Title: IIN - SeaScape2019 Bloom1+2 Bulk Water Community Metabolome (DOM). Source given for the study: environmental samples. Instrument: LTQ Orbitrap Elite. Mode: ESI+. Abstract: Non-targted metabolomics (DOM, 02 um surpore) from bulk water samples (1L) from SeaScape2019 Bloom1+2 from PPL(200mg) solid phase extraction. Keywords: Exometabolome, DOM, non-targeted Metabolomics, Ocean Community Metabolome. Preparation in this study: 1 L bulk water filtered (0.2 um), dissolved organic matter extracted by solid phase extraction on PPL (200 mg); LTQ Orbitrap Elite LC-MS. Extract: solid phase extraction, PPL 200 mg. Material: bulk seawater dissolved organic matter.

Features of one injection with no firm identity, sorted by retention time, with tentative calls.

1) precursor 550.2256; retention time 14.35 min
strong (>30%): 471.1627 [C25H27O9+] 335.1117 [C17H19O7+] 323.1482 [C17H23O6+] 293.1014 [C15H17O6+] 279.1223 [C15H19O5+] 237.0753 [C12H13O5+] 207.0646 [C11H11O4+] 193.0490 [C10H9O4+] 149.0230 [C8H5O3+] 117.0906 [C6H13O2+]
medium (5-30%): 385.0892 359.0765 325.1263 [C16H21O7+] 320.1119 [C16H18NO6+]
Annotation?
Ion formula probably C27H36NO11+. Estimated probability 0.84.

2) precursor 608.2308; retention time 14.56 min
strong (>30%): 575.1696 529.1701 [C27H29O11+] 401.1215 [C21H21O8+] 385.0898 [C20H17O8+] 337.1272 [C17H21O7+] 323.1476 [C17H23O6+] 269.0648 [C12H13O7+] 217.0845 [C13H13O3+] 193.0490 [C10H9O4+] 149.0230 [C8H5O3+]
medium (5-30%): 576.1713 471.1633 [C25H27O9+] 383.1112 [C21H19O7+] 255.0863 [C12H15O6+]
Annotation?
Likely formula C29H34O13 ([M+NH4]+, ion C29H38NO13+). Estimated probability 0.90.

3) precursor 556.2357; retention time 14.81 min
strong (>30%): 321.1686 [C18H25O5+]
medium (5-30%): 253.1063 [C13H17O5+] 235.0957 [C13H15O4+] 217.0855 [C13H13O3+] 149.0229 [C8H5O3+] 103.0385 [C4H7O3+]
weak (<5%): 419.1685 303.1584 193.0490 185.0443 167.0337 [C8H7O4+] 115.0749 69.0695
Identity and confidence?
Ion formula probably C26H38NO12+. Estimated probability 0.65.

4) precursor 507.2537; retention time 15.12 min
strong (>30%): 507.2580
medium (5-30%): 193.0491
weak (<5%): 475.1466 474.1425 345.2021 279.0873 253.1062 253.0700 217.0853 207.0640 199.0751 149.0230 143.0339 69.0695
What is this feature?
Small ions: 143.0339 C6H7O4+, 69.0695 C5H9+.

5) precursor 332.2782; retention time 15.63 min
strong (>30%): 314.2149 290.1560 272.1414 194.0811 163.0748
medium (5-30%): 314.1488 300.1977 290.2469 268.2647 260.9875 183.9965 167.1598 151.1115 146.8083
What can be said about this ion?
No annotation.

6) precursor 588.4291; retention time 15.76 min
strong (>30%): 159.1012 [C8H15O3+] 141.0906 [C8H13O2+] 101.0593 [C5H9O2+]
medium (5-30%): 217.1428 [C11H21O4+] 175.1322 [C9H19O3+] 117.0906 [C6H13O2+] 117.0541 [C5H9O3+] 115.0749 [C6H11O2+] 99.0800 [C6H11O+] 83.0488 [C5H7O+] 73.0644 [C4H9O+] 59.0488 [C3H7O+]
weak (<5%): 149.0227 [C8H5O3+] 87.0434 [C4H7O2+]
What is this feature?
Ion formula probably C28H62NO11+. Estimated probability 0.51.

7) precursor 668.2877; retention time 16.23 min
strong (>30%): 587.2109 [C30H35O12+] 529.1689 471.1271 429.1165 385.0906 193.0491 [C10H9O4+] 189.0543 [C11H9O3+] 171.0436 [C11H7O2+] 149.0230 [C8H5O3+] 87.0436 [C4H7O2+]
medium (5-30%): 403.1001 [C20H19O9+] 253.0699 [C12H13O6+] 141.0907 [C8H13O2+] 101.0593 [C5H9O2+]
What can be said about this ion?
Ion formula probably C32H46NO14+. This ion alone may not settle the call. Estimated probability 0.81.

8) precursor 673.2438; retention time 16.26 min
strong (>30%): 673.2446 [C32H42NaO14+ precursor] 557.1618 [C26H30NaO12+] 321.0940 [C14H18NaO7+]
medium (5-30%): 525.1348 [C25H26NaO11+] 419.1669 [C20H28NaO8+] 375.1409 [C18H24NaO7+] 69.0444
weak (<5%): 541.1610 279.1214 [C15H19O5+] 277.0682 [C12H14NaO6+] 207.0648 [C11H11O4+] 193.0493 [C10H9O4+] 149.0229 [C8H5O3+] 115.0748 [C6H11O2+]
Which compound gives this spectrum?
Ion formula probably C32H42NaO14+. Estimated probability 0.84.

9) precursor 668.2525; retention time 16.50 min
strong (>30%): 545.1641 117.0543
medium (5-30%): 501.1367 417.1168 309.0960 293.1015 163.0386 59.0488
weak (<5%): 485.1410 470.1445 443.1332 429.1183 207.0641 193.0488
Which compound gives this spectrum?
Small ions: 117.0543 C5H9O3+, 59.0488 C3H7O+.

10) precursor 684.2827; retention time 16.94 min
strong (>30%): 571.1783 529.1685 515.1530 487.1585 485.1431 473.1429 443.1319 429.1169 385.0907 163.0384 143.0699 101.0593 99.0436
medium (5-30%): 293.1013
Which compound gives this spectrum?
Ion formula probably C32H46NO15+. This ion alone may not settle the call. Some main peaks are unassigned, so the spectrum may be mixed.

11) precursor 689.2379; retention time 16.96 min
strong (>30%): 689.2396 [C32H42NaO15+ precursor]
medium (5-30%): 557.1615 [C26H30NaO12+] 391.1380 [C20H23O8+] 131.0699 [C6H11O3+] 117.0908 [C6H13O2+]
weak (<5%): 525.1365 [C25H26NaO11+] 509.2038 321.0933 [C14H18NaO7+] 217.8084 201.8648 141.8882 115.0748 [C6H11O2+] 101.0590 [C5H9O2+] 59.0490 [C3H7O+]
Annotation?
Ion formula probably C32H42NaO15+. Estimated probability 0.84.

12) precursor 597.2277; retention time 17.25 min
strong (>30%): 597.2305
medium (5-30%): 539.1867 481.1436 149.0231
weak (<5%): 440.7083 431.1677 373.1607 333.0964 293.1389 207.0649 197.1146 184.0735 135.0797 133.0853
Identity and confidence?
Small ions: 135.0797 C9H11O+, 133.0853 C6H13O3+. Commonly read as 133.0853 (polyethylene glycol unit), though other structures fit.

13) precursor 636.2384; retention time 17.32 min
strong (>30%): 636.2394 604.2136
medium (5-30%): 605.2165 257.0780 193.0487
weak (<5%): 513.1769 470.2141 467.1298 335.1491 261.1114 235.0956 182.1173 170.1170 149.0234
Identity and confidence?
Precursor loses CH4O to 604.2136. Ranked ion formulas (unconfirmed): C32H39NNaO11+ 0.22.

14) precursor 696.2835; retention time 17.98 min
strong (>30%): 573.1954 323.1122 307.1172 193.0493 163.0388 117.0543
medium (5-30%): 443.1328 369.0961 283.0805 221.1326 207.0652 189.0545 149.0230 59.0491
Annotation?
Small ions: 117.0543 C5H9O3+, 59.0491 C3H7O+.

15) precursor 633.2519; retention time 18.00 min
strong (>30%): 441.1532 [C24H25O8+] 415.1376 [C22H23O8+] 323.1116 [C16H19O7+] 293.1378 [C16H21O5+] 283.0803 [C13H15O7+] 207.0647 [C11H11O4+] 189.0543 [C11H9O3+] 163.0386 [C9H7O3+] 149.0230 [C8H5O3+] 117.0543 [C5H9O3+]
medium (5-30%): 401.1212 [C21H21O8+] 253.1067 [C13H17O5+] 235.0954 [C13H15O4+] 217.0854 [C13H13O3+]
Best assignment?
Ion formula probably C32H41O13+. Estimated probability 0.65.

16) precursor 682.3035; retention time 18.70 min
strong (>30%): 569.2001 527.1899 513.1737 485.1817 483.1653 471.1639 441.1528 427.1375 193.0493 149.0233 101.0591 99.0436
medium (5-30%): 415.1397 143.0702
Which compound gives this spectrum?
Small ions: 143.0702 C7H11O3+, 101.0591 C5H9O2+, 99.0436 C5H7O2+.

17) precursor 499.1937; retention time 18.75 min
strong (>30%): 401.1214 [C21H21O8+] 383.1119 [C21H19O7+] 149.0229 [C8H5O3+] 99.0801 [C6H11O+]
medium (5-30%): 319.1547 275.1300 251.0916 [C13H15O5+] 235.0972 217.0853 [C13H13O3+] 207.0660 193.0501 151.1126 69.0700 [C5H9+] 67.0544 [C5H7+]
What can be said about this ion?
Ion formula probably C27H31O9+. Estimated probability 0.67.

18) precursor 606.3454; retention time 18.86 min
strong (>30%): 335.1118 320.1122 [C16H18NO6+] 237.0753 [C12H13O5+] 207.0647 [C11H11O4+] 59.0488 [C3H7O+]
medium (5-30%): 352.1384 337.1278 325.1276 [C16H21O7+] 303.0861 [C16H15O6+] 293.1023 279.0856 [C14H15O6+] 193.0491 [C10H9O4+] 173.1534 [C10H21O2+] 115.1113 [C7H15O+]
Identity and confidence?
Ion formula probably C29H52NO12+. Estimated probability 0.60.

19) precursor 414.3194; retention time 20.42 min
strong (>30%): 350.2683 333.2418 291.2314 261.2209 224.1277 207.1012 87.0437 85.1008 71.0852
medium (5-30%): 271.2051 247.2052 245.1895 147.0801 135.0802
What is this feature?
Small ions: 135.0802 C9H11O+, 87.0437 C4H7O2+, 85.1008 C6H13+, 71.0852 C5H11+. Ranked ion formulas (unconfirmed): C23H44NO5+ 0.48.

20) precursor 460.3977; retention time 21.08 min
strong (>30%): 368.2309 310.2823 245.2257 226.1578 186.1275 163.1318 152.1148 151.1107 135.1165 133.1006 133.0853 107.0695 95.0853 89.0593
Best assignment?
Small ions: 135.1165 C10H15+, 133.1006 C10H13+, 133.0853 C6H13O3+, 107.0695 C4H11O3+, 95.0853 C7H11+, 89.0593 C4H9O2+. Commonly read as 133.0853 (polyethylene glycol unit), 89.0593 (polyethylene glycol unit), though other structures fit.

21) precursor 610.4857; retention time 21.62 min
strong (>30%): 311.2934 [C20H39O2+]
medium (5-30%): 578.4382 355.0689 299.0599 239.0934
weak (<5%): 373.0814 362.3416 303.0198 290.1237 167.0560 143.0344 133.0861 91.0570 89.0592
Best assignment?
Likely formula C32H64O9 ([M+NH4]+, ion C32H68NO9+). Estimated probability 0.82.
Candidates for C32H64O9 [M+NH4]+, with the chance of each: 0.46 CCCCCCCCCCCCCCCCCC(=O)OCCOCCOCCOCCOCCOCCOCCO; 0.54 other

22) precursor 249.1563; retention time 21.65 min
strong (>30%): 249.1578 [C12H22N2NaO2+ precursor]
weak (<5%): 231.1386 221.1390 207.1167 204.1132 193.1219 [C12H17O2+] 161.0955 [C11H13O+] 151.1113 [C10H15O+] 123.0792 [C8H11O+] 122.0708
Best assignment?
Likely formula C12H22N2O2 ([M+Na]+, ion C12H22N2NaO2+). This ion alone may not settle the call. Estimated probability 0.87.

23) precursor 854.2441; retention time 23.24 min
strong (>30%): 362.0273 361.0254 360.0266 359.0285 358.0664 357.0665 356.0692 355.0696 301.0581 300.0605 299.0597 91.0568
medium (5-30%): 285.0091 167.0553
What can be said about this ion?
Not annotated.

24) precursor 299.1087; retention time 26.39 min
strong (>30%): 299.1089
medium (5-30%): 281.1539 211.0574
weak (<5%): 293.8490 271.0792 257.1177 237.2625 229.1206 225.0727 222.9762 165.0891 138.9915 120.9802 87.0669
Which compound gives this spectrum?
[M+Na]+ of C12H20O7; best candidate, uncertain: Triethyl citrate, CCOC(=O)CC(O)(CC(=O)OCC)C(=O)OCC.
